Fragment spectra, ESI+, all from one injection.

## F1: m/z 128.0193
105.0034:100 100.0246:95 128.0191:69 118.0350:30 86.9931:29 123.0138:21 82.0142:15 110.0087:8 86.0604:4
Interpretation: Probably not a sample metabolite as such: magnesium adduct ion, MgC3H6NO3+. RT = 0.8 min

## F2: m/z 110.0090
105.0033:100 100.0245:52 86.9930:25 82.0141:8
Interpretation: Probably not a sample metabolite as such: magnesium adduct ion, MgC3H4NO2+. RT = 0.8 min

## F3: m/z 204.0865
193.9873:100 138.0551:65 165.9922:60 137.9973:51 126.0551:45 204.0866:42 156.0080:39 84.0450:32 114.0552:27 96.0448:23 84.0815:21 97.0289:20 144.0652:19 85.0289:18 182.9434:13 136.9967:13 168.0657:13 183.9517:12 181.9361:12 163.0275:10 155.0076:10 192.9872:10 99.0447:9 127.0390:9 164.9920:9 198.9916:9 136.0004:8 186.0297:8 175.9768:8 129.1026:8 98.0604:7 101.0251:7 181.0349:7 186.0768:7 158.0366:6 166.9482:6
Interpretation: Ion formula probably C8H14NO5+. RT = 0.8 min

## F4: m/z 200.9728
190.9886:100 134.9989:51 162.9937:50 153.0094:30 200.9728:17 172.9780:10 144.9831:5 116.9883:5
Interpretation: Probably not a sample metabolite as such: calcium adduct ion, CaC8H3NO3+. RT = 0.8 min

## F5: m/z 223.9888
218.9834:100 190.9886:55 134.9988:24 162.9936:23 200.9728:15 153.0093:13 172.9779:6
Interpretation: Likely metal adduct ion. RT = 0.8 min

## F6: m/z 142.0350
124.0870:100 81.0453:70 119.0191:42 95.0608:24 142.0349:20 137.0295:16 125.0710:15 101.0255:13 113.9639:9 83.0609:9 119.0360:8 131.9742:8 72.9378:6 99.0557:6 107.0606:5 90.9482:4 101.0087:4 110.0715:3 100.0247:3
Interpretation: Probably not a sample metabolite as such: magnesium adduct ion, MgC4H8NO3+. This scan alone may not settle the call. RT = 0.8 min

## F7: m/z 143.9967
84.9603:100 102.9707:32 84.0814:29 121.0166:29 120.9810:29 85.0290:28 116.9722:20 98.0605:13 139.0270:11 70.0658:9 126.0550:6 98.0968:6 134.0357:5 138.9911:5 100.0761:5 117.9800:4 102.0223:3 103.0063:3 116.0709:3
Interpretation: Probably not a sample metabolite as such: calcium adduct ion, CaC4H5N2Na+. This scan alone may not settle the call. RT = 0.8 min

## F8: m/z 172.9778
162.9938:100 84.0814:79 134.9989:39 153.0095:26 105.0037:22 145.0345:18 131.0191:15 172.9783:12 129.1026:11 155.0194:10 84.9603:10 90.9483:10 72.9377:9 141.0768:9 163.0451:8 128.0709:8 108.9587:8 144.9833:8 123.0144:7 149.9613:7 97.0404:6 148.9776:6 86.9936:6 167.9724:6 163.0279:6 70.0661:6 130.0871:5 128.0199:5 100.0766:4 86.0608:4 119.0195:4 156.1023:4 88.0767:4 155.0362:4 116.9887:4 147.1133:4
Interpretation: No formula scored well. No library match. RT = 0.8 min

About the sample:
Source: Streptomyces clavuligerus
MS platform: Q Exactive
Sample: genotype: nocE overexpression; extract: methanol
Data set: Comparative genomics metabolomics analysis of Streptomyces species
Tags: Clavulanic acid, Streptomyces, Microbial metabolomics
